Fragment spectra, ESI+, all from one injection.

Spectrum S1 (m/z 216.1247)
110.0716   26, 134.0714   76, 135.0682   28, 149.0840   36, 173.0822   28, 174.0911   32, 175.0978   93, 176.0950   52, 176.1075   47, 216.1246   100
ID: Tentative composition C11H14N5+. This spectrum alone may not be enough to confirm it. tR 7.3 min.

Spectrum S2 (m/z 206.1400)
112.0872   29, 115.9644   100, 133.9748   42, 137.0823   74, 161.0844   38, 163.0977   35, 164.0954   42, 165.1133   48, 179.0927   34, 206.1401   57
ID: Fragment formulas: 165.1133 C8H13N4+, 163.0977 C8H11N4+, 137.0823 C6H9N4+. Tentative composition C10H16N5+. tR 7.2 min.

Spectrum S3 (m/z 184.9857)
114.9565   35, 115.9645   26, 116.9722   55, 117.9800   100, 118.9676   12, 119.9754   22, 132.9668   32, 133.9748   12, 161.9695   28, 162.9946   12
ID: Reads as inorganic or metal-containing ion. tR 7.4 min.

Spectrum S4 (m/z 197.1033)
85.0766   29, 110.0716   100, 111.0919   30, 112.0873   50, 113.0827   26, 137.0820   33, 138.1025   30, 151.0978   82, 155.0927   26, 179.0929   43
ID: Neutral losses: H2O to 179.0929, C2H2O to 155.0927, CH2O2 to 151.0978, C2H4O2 to 137.0820. Fragments: 151.0978 C7H11N4+, 112.0873 C5H10N3+, 110.0716 C5H8N3+. Ion C8H13N4O2+, likely [M+H]+ of C8H12N4O2; structure open. tR 7.2 min.
Chance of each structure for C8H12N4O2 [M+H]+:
  2-acetamido-3-(1H-imidazol-5-yl)propanamide, CC(=O)NC(Cc1cnc[nH]1)C(N)=O 0.09
  N-acetyl-2-amino-3-(1H-imidazol-5-yl)propanamide, CC(=O)NC(=O)C(N)Cc1cnc[nH]1 0.06
  CC(=N)NC(Cc1cnc[nH]1)C(=O)O (in silico) 0.03
  something else 0.82

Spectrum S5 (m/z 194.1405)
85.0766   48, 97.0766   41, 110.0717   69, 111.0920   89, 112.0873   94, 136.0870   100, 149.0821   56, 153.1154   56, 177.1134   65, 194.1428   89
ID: Neutral losses: NH3 to 177.1134, C2H7N to 149.0821. Candidate ion formulas, none certain: C9H16N5+, score 0.88. Top candidate: [M+H]+ of C9H15N5. If C9H16N5+: fragment formulas: 136.0870 C7H10N3+, 112.0873 C5H10N3+. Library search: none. tR 7.2 min.

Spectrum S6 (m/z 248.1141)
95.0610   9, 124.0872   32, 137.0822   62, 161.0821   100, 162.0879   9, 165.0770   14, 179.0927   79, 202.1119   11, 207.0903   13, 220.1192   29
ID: Neutral losses: CO to 220.1192. Candidate ion formulas, none certain: C11H14N5O2+, score 0.83. Top candidate: [M+H]+ of C11H13N5O2. If C11H14N5O2+: main product ions: 220.1192 C10H14N5O+, 179.0927 C8H11N4O+, 165.0770 C7H9N4O+, 161.0821 C8H9N4+, 137.0822 C6H9N4+, 124.0872 C6H10N3+. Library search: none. tR 7.4 min.

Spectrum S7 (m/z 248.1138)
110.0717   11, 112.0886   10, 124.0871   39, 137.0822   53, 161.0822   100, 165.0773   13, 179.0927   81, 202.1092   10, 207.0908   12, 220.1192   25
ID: Neutral losses: CO to 220.1192. No confident formula. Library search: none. tR 7.5 min.

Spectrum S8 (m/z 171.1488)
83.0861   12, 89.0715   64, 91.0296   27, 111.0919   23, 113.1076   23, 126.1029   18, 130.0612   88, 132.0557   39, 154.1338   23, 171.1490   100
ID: Tentative composition C9H19N2O+. This spectrum alone may not be enough to confirm it. tR 7.4 min.

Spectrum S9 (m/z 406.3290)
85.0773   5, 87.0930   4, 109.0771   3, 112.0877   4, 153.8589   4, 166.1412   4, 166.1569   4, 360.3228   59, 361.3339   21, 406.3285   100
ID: Neutral losses: CH2O2 to 360.3228. Tentative composition C23H45NNaO3+. This scan alone may not settle the call. tR 7.3 min.
Chance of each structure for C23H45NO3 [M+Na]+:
  11-(dodecanoylamino)undecanoic acid, CCCCCCCCCCCC(=O)NCCCCCCCCCCC(=O)O 0.06
  Serinolamide A, CCCCCCCCCCCCCC=CCCC(=O)N(C)C(CO)COC 0.03
  something else 0.91

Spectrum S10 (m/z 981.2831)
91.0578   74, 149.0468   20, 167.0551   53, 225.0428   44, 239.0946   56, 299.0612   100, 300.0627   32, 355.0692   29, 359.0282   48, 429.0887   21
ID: Reads as siloxane background ion. tR 7.4 min.

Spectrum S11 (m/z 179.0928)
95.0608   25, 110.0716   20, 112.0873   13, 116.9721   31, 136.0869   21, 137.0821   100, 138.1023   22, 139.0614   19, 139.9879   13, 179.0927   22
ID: Neutral losses: C2H2O to 137.0821, HNCO to 136.0869. Fragments: 137.0821 C6H9N4+, 136.0869 C7H10N3+, 95.0608 C5H7N2+. Ion C8H11N4O+, likely [M+H]+ of C8H10N4O; structure open. tR 7.2 min.

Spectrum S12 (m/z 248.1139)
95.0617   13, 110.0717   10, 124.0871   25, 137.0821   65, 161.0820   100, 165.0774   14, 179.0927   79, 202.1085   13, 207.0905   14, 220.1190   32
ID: Neutral losses: CO to 220.1190, CH2O2 to 202.1085. Candidate ion formulas, none certain: C10H18NO6+, score 0.17. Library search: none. tR 7.3 min.

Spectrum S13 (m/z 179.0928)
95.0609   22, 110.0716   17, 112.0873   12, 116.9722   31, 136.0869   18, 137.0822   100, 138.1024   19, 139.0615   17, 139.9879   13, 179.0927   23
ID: Neutral losses: C2H2O to 137.0822, HNCO to 136.0869. Fragment formulas: 139.0615 C5H7N4O+, 137.0822 C6H9N4+, 136.0869 C7H10N3+, 112.0873 C5H10N3+, 110.0716 C5H8N3+, 95.0609 C5H7N2+. Ion C8H11N4O+, likely [M+H]+ of C8H10N4O; structure open. tR 7.3 min.

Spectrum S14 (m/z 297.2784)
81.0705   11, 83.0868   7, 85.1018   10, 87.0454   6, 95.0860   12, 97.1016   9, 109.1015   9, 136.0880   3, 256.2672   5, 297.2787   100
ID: Fragment formulas: 109.1015 C8H13+, 97.1016 C7H13+, 95.0860 C7H11+, 85.1018 C6H13+, 81.0705 C6H9+. Ion C19H37O2+, likely [M+H]+ of C19H36O2; structure open. tR 7.4 min.

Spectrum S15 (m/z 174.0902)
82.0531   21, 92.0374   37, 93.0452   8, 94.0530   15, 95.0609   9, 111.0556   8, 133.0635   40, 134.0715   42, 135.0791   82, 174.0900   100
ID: Low-mass fragments fit 134.0715 C7H8N3+. No confident formula. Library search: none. tR 7.4 min.

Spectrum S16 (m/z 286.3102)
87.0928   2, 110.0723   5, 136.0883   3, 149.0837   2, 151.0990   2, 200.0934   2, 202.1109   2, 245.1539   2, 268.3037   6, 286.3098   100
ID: Tentative composition C18H40NO+. This scan alone may not settle the call. tR 7.4 min.

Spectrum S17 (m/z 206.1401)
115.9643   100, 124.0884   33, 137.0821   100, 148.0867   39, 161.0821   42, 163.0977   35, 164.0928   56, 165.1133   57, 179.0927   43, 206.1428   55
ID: Neutral losses: C3H6 to 164.0928, C2H7N to 161.0821. Low-mass fragments fit 148.0867 C8H10N3+. No confident formula. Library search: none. tR 7.4 min.

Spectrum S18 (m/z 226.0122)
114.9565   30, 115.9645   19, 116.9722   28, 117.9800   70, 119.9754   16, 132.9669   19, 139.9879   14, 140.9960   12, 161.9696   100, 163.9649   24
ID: Reads as inorganic or metal-containing ion. tR 7.3 min.

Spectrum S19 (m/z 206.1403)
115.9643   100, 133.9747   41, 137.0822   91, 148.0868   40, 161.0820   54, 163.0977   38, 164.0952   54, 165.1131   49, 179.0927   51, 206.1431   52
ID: Neutral losses: C2H7N to 161.0820. Low-mass fragments fit 148.0868 C8H10N3+. No confident formula. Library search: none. tR 7.3 min.

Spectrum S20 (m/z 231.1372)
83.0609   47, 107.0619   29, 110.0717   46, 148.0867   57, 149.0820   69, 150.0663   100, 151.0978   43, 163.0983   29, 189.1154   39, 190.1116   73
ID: Low-mass fragments fit 83.0609 C4H7N2+. No confident formula. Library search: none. tR 7.3 min.

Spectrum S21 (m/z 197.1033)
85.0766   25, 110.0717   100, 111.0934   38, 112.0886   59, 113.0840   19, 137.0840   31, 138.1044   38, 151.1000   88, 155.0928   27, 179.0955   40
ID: Neutral losses: C2H2O to 155.0928. Fragments: 155.0928 C6H11N4O+, 110.0717 C5H8N3+. Ion C8H13N4O2+, likely [M+H]+ of C8H12N4O2; structure open. tR 7.5 min.

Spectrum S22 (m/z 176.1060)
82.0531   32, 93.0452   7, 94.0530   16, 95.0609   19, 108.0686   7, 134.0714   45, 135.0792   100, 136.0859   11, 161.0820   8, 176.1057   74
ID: Low-mass fragments fit 134.0714 C7H8N3+. No confident formula. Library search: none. tR 7.5 min.

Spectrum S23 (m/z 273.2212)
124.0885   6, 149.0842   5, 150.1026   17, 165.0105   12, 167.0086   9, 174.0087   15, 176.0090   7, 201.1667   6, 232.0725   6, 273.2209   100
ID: No confident formula. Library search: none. tR 7.3 min.

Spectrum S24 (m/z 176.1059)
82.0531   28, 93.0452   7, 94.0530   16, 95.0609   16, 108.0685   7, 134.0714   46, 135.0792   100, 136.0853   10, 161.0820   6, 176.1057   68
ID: Low-mass fragments fit 134.0714 C7H8N3+. No confident formula. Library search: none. tR 7.2 min.

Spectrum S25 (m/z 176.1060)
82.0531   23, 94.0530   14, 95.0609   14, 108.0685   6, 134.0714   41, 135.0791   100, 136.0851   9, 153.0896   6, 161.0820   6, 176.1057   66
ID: Low-mass fragments fit 134.0714 C7H8N3+. No confident formula. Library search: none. tR 7.4 min.

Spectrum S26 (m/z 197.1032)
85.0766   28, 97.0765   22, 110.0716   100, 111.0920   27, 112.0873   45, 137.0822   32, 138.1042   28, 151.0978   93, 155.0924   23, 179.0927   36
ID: Neutral losses: H2O to 179.0927, C2H2O to 155.0924, CH2O2 to 151.0978, C2H4O2 to 137.0822. Fragments: 151.0978 C7H11N4+, 112.0873 C5H10N3+, 110.0716 C5H8N3+. Ion C8H13N4O2+, likely [M+H]+ of C8H12N4O2; structure open. tR 7.3 min.
Chance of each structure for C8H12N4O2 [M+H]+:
  2-acetamido-3-(1H-imidazol-5-yl)propanamide, CC(=O)NC(Cc1cnc[nH]1)C(N)=O 0.09
  N-acetyl-2-amino-3-(1H-imidazol-5-yl)propanamide, CC(=O)NC(=O)C(N)Cc1cnc[nH]1 0.06
  CC(=N)NC(Cc1cnc[nH]1)C(=O)O (in silico) 0.03
  something else 0.82

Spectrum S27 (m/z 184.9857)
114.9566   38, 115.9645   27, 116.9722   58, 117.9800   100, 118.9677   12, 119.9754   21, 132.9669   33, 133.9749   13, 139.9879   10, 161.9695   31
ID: Reads as inorganic or metal-containing ion. tR 7.2 min.

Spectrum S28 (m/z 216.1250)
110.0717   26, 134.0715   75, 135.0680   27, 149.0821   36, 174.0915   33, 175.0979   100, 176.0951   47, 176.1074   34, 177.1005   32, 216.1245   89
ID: Tentative composition C11H14N5+. This spectrum alone may not be enough to confirm it. tR 7.2 min.

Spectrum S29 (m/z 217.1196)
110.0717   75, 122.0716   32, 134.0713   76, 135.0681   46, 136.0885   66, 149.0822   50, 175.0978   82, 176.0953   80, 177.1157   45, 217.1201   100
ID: Tentative composition C10H13N6+. This spectrum alone may not be enough to confirm it. tR 7.2 min.

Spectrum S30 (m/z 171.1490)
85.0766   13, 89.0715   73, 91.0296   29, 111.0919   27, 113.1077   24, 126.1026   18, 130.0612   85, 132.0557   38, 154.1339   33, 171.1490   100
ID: Tentative composition C9H19N2O+. This spectrum alone may not be enough to confirm it. tR 7.5 min.

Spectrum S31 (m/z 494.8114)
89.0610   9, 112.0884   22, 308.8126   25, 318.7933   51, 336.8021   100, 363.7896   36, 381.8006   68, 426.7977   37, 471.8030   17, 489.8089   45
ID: Reads as inorganic or metal-containing ion. tR 7.2 min.

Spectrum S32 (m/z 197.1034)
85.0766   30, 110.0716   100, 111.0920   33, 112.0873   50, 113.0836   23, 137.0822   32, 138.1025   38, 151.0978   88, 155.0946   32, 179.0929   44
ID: Neutral losses: H2O to 179.0929, CH2O2 to 151.0978, C2H4O2 to 137.0822. Main product ions: 151.0978 C7H11N4+, 112.0873 C5H10N3+, 110.0716 C5H8N3+. Ion C8H13N4O2+, likely [M+H]+ of C8H12N4O2; structure open. tR 7.4 min.
Chance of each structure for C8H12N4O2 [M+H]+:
  2-acetamido-3-(1H-imidazol-5-yl)propanamide, CC(=O)NC(Cc1cnc[nH]1)C(N)=O 0.09
  N-acetyl-2-amino-3-(1H-imidazol-5-yl)propanamide, CC(=O)NC(=O)C(N)Cc1cnc[nH]1 0.06
  CC(=N)NC(Cc1cnc[nH]1)C(=O)O (in silico) 0.03
  something else 0.82

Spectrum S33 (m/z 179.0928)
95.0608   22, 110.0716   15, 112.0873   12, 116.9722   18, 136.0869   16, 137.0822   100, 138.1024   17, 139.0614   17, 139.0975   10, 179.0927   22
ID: Neutral losses: C2H2O to 137.0822, HNCO to 136.0869. Assigned ions: 139.0614 C5H7N4O+, 137.0822 C6H9N4+, 95.0608 C5H7N2+. Ion C8H11N4O+, likely [M+H]+ of C8H10N4O; structure open. tR 7.4 min.

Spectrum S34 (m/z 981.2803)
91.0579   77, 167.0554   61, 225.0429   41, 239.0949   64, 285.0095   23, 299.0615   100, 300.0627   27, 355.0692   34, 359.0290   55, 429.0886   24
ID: Reads as siloxane background ion. tR 7.2 min.

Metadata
Organism or sample type: Homo sapiens
Instrument: Q Exactive
Preparation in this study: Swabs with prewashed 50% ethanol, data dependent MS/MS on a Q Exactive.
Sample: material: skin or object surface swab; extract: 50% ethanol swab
Study: MS Group 4 Person 4.1 through 4.4
Accession: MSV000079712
